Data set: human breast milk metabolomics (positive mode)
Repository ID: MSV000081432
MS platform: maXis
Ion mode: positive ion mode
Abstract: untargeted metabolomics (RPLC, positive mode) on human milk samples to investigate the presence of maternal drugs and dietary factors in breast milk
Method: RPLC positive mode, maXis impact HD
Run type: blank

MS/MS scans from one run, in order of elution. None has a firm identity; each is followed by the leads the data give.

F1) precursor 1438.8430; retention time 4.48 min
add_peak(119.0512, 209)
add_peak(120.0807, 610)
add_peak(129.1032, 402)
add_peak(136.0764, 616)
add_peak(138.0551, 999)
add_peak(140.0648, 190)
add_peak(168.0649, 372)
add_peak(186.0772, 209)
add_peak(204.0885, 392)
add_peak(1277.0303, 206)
No formula scored well. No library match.

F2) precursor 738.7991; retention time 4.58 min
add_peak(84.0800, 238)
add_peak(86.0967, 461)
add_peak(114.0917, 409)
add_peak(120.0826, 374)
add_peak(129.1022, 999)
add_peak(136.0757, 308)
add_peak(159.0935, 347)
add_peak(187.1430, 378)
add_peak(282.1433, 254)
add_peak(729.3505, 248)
By mass alone: 86.0967 C5H12N+, 84.0800 C5H10N+. Possible markers: 86.0967 (leucine or isoleucine immonium), 84.0800 (lysine or pipecolate immonium). No formula scored well. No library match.

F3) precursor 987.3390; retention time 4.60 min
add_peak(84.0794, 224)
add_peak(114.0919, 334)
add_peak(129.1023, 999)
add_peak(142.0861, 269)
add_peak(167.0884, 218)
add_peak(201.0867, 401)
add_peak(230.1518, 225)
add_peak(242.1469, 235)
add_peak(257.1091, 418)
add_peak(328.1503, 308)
By mass alone: 84.0794 C5H10N+. Possible markers: 84.0794 (lysine or pipecolate immonium). No formula scored well. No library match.

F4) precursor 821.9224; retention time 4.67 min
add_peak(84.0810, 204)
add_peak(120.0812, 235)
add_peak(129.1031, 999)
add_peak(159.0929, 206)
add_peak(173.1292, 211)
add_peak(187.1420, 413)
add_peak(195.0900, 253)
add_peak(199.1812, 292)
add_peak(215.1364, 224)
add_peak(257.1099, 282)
By mass alone: 120.0812 C8H10N+, 84.0810 C5H10N+. Possible markers: 120.0812 (phenylalanine immonium), 84.0810 (lysine or pipecolate immonium). No formula scored well. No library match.

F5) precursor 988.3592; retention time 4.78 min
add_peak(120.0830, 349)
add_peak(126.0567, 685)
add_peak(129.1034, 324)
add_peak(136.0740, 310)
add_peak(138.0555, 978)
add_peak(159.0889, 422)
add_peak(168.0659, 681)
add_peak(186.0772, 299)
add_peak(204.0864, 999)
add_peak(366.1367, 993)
By mass alone: 126.0567 C6H8NO2+. No formula scored well. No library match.

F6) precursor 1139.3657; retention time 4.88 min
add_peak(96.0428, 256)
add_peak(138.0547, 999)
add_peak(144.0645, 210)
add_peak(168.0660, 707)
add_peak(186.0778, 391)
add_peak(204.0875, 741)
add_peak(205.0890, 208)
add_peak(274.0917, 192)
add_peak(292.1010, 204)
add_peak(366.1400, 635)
No formula scored well. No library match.

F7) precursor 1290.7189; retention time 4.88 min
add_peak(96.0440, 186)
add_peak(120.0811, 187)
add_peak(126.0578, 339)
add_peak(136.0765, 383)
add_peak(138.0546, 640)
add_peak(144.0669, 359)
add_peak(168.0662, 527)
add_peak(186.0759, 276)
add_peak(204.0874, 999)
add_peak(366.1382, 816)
No formula scored well. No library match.

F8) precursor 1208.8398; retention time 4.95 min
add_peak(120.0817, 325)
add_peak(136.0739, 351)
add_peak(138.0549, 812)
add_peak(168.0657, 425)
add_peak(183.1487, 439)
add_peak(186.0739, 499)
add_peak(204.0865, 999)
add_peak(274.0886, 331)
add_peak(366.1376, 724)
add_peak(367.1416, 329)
By mass alone: 120.0817 C8H10N+. Possible markers: 120.0817 (phenylalanine immonium). No formula scored well. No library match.
